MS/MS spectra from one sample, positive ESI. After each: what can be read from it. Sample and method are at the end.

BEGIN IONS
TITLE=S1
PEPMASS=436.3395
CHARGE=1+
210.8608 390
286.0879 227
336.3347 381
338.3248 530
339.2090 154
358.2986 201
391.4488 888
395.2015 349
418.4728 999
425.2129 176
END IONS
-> Tentative composition C26H46NO4+. This scan alone may not settle the call. It comes off at 64.1 min.

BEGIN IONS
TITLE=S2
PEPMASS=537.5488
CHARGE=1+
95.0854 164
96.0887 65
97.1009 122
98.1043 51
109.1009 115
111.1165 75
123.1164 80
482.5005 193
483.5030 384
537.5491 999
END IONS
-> Low-mass fragments fit 109.1009 C8H13+, 97.1009 C7H13+, 95.0854 C7H11+. It comes off at 67.7 min.

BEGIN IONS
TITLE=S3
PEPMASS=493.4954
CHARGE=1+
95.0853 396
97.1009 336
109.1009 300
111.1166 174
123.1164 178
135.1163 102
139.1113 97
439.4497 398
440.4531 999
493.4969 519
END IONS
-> Low-mass fragments fit 109.1009 C8H13+, 97.1009 C7H13+, 95.0853 C7H11+. It comes off at 64.9 min.

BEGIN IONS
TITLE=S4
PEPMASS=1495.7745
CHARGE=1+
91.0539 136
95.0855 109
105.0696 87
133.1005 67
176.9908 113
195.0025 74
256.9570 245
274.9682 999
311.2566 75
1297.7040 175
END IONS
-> Low-mass fragments fit 105.0696 C8H9+, 95.0855 C7H11+, 91.0539 C7H7+. It comes off at 64.3 min.

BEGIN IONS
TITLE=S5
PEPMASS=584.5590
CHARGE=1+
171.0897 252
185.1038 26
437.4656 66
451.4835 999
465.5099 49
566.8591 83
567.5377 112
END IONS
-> Tentative composition C36H74NO4+. This scan alone may not settle the call. It comes off at 67.0 min.

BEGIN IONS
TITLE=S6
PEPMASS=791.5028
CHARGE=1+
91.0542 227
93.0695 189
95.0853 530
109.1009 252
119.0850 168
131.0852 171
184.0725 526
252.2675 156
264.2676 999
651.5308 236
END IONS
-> Low-mass fragments fit 109.1009 C8H13+, 95.0853 C7H11+, 91.0542 C7H7+. Possible markers: 91.0542 (benzyl or tropylium). It comes off at 65.3 min.

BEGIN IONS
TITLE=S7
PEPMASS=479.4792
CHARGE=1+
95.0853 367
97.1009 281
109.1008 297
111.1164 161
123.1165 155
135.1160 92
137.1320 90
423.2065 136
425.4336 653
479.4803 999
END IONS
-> Main product ions: 425.4336 C28H57O2+, 123.1165 C9H15+, 111.1164 C8H15+, 109.1008 C8H13+, 97.1009 C7H13+, 95.0853 C7H11+. Tentative composition C32H63O2+. It comes off at 65.6 min.

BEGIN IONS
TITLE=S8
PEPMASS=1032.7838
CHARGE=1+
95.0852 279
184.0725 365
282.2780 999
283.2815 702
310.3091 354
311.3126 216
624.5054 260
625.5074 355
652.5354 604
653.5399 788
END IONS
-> Tentative composition C61H109NO9P+. The selected precursor is its M+2 isotope peak. It comes off at 64.3 min.

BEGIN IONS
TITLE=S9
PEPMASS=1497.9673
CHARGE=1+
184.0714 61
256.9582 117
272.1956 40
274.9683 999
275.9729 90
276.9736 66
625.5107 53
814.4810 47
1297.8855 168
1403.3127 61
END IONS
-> Tentative composition C83H144NaO17P2+. It comes off at 64.8 min.

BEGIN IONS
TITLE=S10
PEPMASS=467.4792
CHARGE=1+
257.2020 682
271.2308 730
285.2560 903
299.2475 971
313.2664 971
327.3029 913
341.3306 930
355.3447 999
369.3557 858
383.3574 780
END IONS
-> Tentative composition C31H63O2+. This scan alone may not settle the call. Much of the strong signal is not assigned to this ion. It comes off at 66.8 min.

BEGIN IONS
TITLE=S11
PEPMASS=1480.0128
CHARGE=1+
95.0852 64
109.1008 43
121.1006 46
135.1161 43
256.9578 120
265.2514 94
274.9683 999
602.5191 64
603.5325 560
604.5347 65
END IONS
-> Likely formula C81H150O17P2 ([M+Na]+, ion C81H150NaO17P2+). It comes off at 67.6 min.

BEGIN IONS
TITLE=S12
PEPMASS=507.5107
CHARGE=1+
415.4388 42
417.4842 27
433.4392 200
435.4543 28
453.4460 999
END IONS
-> Tentative composition C34H67O2+. This scan alone may not settle the call. Much of the strong signal is not assigned to this ion. It comes off at 65.9 min.

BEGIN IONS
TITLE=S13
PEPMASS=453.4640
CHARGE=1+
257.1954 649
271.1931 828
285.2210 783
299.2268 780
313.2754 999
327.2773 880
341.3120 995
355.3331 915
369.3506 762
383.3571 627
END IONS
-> Tentative composition C30H61O2+. Much of the strong signal is not assigned to this ion. It comes off at 65.9 min.

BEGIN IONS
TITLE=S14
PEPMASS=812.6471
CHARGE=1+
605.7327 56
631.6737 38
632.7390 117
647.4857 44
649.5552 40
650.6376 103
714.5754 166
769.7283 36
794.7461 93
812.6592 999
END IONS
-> The ion is C47H91NO7P+. This scan alone may not settle the call. It comes off at 64.5 min.

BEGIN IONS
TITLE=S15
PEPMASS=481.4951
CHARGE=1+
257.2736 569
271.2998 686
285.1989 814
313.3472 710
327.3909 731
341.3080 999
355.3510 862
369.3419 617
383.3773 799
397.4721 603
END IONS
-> Tentative composition C32H65O2+. This scan alone may not settle the call. Much of the strong signal is not assigned to this ion. It comes off at 67.5 min.

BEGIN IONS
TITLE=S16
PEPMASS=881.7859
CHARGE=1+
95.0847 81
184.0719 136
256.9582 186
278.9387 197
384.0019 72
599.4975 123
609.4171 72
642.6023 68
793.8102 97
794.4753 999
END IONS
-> Tentative composition C53H105N2O7+. This ion alone may not settle the call. Much of the strong signal is not assigned to this ion. It comes off at 66.6 min.

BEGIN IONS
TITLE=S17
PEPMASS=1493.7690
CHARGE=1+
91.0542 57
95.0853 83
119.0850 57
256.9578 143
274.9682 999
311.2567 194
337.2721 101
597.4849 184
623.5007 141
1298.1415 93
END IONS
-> Low-mass fragments fit 119.0850 C9H11+, 95.0853 C7H11+, 91.0542 C7H7+. It comes off at 64.3 min.

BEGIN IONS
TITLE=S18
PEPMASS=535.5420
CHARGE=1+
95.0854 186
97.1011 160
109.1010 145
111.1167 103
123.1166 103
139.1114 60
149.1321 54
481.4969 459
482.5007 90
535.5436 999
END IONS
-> Tentative composition C36H71O2+. This ion alone may not settle the call. It comes off at 67.5 min.

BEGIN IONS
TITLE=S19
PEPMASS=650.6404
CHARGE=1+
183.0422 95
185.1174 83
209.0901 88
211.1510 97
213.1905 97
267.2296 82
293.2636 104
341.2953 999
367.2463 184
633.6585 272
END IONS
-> Tentative composition C42H84NO3+. This scan alone may not settle the call. It comes off at 65.8 min.

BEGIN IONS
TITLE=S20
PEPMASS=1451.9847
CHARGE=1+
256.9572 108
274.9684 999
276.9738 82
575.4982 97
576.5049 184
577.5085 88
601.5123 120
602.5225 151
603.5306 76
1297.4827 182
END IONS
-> Tentative composition C81H145O17P2+. This ion alone may not settle the call. It comes off at 66.1 min.

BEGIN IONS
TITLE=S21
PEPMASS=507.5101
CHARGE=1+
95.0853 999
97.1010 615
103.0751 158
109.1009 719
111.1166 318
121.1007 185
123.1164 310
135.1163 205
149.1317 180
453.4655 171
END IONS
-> Tentative composition C34H67O2+. It comes off at 67.4 min.

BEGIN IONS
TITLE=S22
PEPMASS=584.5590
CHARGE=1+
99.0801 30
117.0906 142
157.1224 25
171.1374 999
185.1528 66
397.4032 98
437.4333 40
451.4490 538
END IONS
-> Tentative composition C36H74NO4+. This scan alone may not settle the call. It comes off at 67.0 min.

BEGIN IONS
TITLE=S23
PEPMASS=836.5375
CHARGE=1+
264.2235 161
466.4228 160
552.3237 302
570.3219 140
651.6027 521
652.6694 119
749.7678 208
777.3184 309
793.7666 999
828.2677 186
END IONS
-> The ion is C46H79NO10P+. This scan alone may not settle the call. It comes off at 66.3 min.

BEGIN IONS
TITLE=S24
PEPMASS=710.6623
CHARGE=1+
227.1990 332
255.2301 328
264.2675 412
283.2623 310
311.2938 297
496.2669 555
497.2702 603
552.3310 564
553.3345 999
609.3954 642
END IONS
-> Tentative composition C44H88NO5+. It comes off at 65.4 min.

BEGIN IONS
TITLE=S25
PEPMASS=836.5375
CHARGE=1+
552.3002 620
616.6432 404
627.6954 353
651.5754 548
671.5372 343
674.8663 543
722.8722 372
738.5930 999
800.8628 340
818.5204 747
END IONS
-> The ion is C46H79NO10P+. This scan alone may not settle the call. It comes off at 67.4 min.

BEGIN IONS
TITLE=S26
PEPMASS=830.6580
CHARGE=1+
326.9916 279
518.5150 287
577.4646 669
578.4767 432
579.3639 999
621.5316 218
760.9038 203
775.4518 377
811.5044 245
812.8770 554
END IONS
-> The ion is C47H93NO8P+. This scan alone may not settle the call. It comes off at 65.4 min.

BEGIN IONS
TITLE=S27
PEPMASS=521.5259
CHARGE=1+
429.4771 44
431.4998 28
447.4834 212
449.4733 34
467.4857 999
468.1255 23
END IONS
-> Reads as inorganic or metal-containing ion. This scan alone may not settle the call. It comes off at 66.8 min.

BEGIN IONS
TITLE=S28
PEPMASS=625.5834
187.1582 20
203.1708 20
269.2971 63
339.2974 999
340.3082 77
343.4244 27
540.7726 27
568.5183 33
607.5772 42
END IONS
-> Tentative composition C38H77N2O4+. This scan alone may not settle the call. It comes off at 67.4 min.

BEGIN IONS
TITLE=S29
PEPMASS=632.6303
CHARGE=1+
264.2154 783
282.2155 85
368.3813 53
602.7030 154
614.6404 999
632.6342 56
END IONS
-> The ion is C42H82NO2+. This scan alone may not settle the call. Much of the strong signal is not assigned to this ion. It comes off at 65.7 min.

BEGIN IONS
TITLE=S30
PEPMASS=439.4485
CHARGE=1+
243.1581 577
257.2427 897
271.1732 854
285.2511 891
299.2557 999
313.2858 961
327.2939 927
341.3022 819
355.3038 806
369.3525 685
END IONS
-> The ion is C29H59O2+. This scan alone may not settle the call. Much of the strong signal is not assigned to this ion. It comes off at 64.9 min.

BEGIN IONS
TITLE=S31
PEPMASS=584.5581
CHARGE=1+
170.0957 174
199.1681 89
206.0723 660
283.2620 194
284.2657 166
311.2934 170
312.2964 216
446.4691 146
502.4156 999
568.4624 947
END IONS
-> Fragments: 311.2934 C20H39O2+, 283.2620 C18H35O2+, 199.1681 C12H23O2+. Tentative composition C36H74NO4+. Much of the strong signal is not assigned to this ion. It comes off at 66.7 min.

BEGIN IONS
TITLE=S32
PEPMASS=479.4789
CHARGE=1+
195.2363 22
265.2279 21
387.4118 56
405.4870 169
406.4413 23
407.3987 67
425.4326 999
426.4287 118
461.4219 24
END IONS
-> Tentative composition C32H63O2+. This scan alone may not settle the call. It comes off at 67.3 min.

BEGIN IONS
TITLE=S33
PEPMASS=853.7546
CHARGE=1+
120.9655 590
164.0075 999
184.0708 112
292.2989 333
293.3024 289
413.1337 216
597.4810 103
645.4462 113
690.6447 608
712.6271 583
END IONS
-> No annotation. It comes off at 65.5 min.

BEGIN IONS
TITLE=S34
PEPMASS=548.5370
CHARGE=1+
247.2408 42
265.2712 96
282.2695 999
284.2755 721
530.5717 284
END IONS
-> The ion is C36H70NO2+. This scan alone may not settle the call. Much of the strong signal is not assigned to this ion. It comes off at 64.6 min.

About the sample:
Source: Mus musculus
MS platform: LTQ Orbitrap Velos
Preparation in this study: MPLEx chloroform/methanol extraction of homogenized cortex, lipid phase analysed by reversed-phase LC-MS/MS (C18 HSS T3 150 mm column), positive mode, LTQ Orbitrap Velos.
Material: brain cortex
Strain: C57BL/6J
Time: 1 days
Treatment: West Nile virus E218A mutant
Extract: MPLEx chloroform/methanol, lipid phase
Method: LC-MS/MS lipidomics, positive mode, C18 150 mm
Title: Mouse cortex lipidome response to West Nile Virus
